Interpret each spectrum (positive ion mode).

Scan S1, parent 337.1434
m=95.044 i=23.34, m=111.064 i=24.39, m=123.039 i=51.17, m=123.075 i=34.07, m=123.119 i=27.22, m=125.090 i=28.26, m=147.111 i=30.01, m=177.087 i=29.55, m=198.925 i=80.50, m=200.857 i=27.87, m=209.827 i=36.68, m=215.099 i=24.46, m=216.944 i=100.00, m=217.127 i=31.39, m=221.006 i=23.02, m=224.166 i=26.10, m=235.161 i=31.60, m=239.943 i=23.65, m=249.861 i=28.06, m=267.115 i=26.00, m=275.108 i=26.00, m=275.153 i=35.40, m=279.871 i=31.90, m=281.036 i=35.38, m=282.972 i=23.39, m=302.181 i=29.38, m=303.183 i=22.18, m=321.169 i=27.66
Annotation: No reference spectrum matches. No confident formula. RT 26.3 min.

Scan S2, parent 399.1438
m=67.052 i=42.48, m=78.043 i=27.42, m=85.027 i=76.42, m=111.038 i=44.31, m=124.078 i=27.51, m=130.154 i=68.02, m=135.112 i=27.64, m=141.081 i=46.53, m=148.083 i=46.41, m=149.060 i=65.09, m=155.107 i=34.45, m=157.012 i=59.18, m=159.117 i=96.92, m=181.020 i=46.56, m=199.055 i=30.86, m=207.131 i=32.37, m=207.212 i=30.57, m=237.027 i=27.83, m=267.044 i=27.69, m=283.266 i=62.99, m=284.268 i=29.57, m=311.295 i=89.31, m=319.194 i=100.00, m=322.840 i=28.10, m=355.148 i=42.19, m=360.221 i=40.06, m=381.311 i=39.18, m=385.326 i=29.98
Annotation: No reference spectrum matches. No confident formula. By mass alone: 159.117 C12H15+, 135.112 C5H15N2O2+. RT 26.2 min.

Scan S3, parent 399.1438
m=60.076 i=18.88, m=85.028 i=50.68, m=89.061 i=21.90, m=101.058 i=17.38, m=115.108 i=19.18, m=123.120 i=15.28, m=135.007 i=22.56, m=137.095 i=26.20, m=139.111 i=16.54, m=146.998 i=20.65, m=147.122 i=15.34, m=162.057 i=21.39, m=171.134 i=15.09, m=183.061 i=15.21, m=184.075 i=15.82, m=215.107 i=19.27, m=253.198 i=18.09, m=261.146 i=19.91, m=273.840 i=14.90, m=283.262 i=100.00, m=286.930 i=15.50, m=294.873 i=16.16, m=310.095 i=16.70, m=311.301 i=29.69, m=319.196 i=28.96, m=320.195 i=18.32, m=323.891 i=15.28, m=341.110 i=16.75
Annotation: Ion formula probably C22H23O7+. Some main peaks are unassigned, so the spectrum may be mixed. RT 26.4 min.

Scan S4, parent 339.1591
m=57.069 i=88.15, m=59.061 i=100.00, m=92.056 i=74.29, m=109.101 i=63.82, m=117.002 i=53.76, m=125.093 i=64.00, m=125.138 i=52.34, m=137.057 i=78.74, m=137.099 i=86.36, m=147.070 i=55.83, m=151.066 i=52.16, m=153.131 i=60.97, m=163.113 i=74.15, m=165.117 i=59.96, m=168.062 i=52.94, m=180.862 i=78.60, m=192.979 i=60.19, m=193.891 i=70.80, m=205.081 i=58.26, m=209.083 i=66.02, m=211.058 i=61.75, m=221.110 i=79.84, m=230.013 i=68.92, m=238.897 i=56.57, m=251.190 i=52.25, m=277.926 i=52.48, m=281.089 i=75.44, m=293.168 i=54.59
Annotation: Ion formula probably C21H23O4+. A better scan would help confirm this. Some main peaks are unassigned, so the spectrum may be mixed. RT 26.9 min.

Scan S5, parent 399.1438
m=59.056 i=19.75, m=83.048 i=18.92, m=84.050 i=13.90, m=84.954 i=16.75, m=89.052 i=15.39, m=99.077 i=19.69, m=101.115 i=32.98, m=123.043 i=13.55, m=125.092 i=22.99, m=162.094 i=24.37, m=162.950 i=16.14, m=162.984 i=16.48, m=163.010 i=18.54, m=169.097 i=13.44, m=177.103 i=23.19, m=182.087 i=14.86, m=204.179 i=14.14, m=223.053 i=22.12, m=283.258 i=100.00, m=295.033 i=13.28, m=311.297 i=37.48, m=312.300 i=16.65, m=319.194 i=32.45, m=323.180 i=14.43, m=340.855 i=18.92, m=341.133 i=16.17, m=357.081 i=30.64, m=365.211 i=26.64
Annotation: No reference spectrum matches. No confident formula. RT 26.3 min.

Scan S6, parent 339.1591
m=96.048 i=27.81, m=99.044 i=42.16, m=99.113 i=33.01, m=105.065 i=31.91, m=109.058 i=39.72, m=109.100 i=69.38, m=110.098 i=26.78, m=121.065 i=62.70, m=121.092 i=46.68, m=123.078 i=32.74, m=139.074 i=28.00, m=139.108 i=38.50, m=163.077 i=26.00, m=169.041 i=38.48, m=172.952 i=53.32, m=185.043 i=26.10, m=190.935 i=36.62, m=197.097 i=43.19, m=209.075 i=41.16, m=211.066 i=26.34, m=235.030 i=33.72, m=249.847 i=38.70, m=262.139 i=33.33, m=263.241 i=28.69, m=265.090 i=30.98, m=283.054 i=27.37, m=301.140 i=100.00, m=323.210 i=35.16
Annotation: Ion formula probably C21H23O4+. A better scan would help confirm this. Some main peaks are unassigned, so the spectrum may be mixed. RT 26.9 min.

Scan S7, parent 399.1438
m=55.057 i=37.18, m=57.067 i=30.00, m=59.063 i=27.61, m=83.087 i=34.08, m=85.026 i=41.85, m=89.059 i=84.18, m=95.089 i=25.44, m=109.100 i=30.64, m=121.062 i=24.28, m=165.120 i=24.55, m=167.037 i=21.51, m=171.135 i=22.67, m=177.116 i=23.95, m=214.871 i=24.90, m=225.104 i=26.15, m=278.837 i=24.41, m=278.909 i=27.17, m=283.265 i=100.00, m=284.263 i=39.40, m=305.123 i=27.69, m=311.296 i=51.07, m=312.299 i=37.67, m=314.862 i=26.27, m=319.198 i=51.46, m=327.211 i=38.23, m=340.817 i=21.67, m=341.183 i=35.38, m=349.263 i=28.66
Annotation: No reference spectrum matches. No confident formula. By mass alone: 109.100 C8H13+, 89.059 C4H9O2+. Often a marker: 89.059 (polyethylene glycol unit); isomers are possible. RT 26.1 min.

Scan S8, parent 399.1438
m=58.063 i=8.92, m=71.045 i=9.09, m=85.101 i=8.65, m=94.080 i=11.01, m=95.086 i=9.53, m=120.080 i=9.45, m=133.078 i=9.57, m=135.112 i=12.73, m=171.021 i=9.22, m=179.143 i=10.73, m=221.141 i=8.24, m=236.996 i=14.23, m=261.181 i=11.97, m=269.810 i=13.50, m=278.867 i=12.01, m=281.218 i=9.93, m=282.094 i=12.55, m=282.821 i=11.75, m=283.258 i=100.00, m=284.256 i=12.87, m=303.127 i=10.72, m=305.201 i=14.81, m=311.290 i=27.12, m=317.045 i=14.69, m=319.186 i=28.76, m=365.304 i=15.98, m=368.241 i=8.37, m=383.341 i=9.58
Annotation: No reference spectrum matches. No confident formula. Neutral losses: SO3 to 319.186. By mass alone: 135.112 C5H15N2O2+, 120.080 C8H10N+, 95.086 C7H11+, 85.101 C6H13+. RT 26.8 min.

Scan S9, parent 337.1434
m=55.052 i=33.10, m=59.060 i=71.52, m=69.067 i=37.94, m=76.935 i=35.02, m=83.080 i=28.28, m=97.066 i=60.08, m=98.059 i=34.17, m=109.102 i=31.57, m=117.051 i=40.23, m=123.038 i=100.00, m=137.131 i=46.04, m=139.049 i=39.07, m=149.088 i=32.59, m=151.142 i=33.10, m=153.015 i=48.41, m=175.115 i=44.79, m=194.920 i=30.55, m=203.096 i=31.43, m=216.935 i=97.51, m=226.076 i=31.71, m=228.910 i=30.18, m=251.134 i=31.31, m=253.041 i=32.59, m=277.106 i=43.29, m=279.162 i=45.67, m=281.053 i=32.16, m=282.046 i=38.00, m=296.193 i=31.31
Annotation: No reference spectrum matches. No confident formula. By mass alone: 59.060 C2H7N2+. RT 26.7 min.

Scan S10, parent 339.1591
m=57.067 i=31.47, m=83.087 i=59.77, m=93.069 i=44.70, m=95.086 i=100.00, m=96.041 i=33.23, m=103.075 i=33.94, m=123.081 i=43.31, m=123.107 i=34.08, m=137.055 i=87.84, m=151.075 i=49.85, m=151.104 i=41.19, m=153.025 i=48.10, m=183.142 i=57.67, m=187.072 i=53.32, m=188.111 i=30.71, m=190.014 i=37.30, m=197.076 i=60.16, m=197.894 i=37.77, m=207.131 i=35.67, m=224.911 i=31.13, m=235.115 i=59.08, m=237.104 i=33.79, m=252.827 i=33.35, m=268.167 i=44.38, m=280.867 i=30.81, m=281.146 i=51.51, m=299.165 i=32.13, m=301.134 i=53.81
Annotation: Peaks explained: 151.075 C9H11O2+, 95.086 C7H11+, 93.069 C7H9+. Ion formula probably C21H23O4+. Some main peaks are unassigned, so the spectrum may be mixed. RT 26.8 min.

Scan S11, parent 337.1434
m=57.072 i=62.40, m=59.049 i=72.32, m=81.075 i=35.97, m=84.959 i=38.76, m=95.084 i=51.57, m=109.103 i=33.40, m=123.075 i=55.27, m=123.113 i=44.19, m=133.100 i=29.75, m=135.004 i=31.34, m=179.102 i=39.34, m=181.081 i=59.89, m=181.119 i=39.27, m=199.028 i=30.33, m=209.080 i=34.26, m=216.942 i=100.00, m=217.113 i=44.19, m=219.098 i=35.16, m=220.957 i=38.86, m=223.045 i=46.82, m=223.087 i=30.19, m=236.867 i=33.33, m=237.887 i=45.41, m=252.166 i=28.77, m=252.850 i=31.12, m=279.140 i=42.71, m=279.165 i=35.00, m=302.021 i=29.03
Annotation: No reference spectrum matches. No confident formula. By mass alone: 133.100 C10H13+, 59.049 C3H7O+. RT 26.2 min.

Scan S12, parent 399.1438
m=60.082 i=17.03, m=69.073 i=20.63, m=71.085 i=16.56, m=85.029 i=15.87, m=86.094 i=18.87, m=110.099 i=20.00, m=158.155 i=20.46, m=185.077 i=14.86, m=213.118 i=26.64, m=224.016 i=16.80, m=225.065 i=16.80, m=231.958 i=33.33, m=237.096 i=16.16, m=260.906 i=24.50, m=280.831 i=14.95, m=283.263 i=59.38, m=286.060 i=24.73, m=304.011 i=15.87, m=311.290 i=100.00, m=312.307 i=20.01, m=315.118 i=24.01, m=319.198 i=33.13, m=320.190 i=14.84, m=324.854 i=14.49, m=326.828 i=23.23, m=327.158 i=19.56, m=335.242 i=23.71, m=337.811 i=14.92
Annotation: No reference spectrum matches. No confident formula. By mass alone: 85.029 C4H5O2+, 71.085 C5H11+. Often a marker: 85.029 (the acylcarnitine marker); isomers are possible. RT 26.2 min.

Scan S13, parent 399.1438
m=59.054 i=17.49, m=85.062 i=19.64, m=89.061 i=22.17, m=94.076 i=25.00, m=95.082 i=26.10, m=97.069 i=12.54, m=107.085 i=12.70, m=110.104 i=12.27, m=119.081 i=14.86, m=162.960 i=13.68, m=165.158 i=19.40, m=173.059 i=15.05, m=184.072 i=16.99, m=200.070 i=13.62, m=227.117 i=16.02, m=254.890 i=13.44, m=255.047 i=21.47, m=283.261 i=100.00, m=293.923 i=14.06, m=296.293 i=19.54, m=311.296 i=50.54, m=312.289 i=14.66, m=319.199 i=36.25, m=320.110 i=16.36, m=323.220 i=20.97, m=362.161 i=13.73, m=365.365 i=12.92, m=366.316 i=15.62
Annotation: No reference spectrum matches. No confident formula. By mass alone: 107.085 C8H11+. RT 26.9 min.

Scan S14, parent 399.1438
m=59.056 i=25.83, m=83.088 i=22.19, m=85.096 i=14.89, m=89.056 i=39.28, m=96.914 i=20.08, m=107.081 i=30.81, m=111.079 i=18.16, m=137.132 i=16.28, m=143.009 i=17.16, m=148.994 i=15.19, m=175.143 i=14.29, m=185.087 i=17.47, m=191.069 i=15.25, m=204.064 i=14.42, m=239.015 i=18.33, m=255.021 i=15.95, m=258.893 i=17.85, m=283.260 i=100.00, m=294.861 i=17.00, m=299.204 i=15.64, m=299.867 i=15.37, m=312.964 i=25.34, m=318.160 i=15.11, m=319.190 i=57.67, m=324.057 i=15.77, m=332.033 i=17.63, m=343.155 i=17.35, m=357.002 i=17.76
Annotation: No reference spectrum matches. No confident formula. By mass alone: 137.132 C10H17+, 107.081 C3H11N2O2+. RT 26.8 min.

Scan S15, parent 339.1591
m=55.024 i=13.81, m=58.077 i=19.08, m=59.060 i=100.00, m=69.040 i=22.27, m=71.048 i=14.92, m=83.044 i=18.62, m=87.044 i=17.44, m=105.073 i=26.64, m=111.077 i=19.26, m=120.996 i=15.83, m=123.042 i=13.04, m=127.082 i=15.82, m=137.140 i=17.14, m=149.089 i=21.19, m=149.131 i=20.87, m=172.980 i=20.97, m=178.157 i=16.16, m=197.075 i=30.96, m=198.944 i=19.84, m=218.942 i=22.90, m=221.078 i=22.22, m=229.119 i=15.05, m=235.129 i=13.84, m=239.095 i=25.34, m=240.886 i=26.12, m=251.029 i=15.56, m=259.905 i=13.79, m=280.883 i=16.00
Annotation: Ion formula probably C21H23O4+. A better scan would help confirm this. Some main peaks are unassigned, so the spectrum may be mixed. RT 26.6 min.

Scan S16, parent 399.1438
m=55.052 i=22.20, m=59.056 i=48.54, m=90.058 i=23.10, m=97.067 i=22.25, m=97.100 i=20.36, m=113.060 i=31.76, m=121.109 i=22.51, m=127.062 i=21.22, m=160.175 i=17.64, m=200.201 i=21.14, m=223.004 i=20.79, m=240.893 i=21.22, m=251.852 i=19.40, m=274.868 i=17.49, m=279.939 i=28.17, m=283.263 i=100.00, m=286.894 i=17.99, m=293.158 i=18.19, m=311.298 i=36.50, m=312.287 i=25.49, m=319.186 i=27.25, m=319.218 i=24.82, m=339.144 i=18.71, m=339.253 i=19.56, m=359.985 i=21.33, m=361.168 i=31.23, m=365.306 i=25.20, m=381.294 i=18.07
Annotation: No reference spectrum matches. No confident formula. Neutral losses: SO3 to 319.186. By mass alone: 113.060 C6H9O2+. RT 26.6 min.

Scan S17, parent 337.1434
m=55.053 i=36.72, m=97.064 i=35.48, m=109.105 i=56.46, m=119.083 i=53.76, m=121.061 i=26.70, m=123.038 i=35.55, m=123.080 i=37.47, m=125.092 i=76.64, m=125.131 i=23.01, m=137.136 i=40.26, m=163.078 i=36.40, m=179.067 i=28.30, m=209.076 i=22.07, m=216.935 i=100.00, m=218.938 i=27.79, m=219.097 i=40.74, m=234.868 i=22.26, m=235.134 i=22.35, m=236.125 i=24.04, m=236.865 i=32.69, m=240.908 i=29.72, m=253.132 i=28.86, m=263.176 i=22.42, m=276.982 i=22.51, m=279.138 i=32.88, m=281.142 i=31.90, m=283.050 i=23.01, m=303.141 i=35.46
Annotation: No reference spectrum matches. No confident formula. By mass alone: 125.131 C9H17+. RT 26.9 min.

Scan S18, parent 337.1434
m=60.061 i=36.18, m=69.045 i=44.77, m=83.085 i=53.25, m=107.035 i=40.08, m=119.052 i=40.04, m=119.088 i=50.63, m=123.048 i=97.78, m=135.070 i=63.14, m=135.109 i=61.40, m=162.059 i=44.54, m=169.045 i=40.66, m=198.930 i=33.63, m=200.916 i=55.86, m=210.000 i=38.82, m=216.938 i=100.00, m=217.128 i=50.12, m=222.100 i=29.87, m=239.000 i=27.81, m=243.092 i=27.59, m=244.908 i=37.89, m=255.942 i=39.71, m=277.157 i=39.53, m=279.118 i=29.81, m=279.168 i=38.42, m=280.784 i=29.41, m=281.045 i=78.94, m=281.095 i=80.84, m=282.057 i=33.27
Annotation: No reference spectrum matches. No confident formula. By mass alone: 83.085 C6H11+, 69.045 C3H5N2+. RT 26.8 min.

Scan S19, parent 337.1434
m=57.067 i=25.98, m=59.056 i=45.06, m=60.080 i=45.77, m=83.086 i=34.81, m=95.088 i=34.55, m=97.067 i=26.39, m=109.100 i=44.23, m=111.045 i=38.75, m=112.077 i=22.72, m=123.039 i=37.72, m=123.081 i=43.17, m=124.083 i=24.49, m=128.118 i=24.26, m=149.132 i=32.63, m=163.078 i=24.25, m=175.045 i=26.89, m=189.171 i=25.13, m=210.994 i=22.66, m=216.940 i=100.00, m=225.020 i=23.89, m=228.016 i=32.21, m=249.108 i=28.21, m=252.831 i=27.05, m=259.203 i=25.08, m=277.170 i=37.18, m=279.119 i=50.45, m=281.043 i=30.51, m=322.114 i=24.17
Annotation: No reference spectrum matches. No confident formula. By mass alone: 149.132 C11H17+, 128.118 C6H14N3+, 111.045 C6H7O2+, 109.100 C8H13+, 83.086 C6H11+, 60.080 C3H10N+. RT 26.3 min.

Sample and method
Organism: Homo sapiens
MS platform: 6520 Quadrupole Time-of-Flight LC/MS
Preparation in this study: Curcumin incubated with human liver microsomes in vitro; analysed by LC-QTOF MS on an Agilent 6520.
Study design: In vitro metabolism of curcumin by human liver microsomes, analysed by LC-MS to detect curcumin metabolites.
Material: human liver microsomes
Treatment: curcumin
Setting: in vitro incubation
Data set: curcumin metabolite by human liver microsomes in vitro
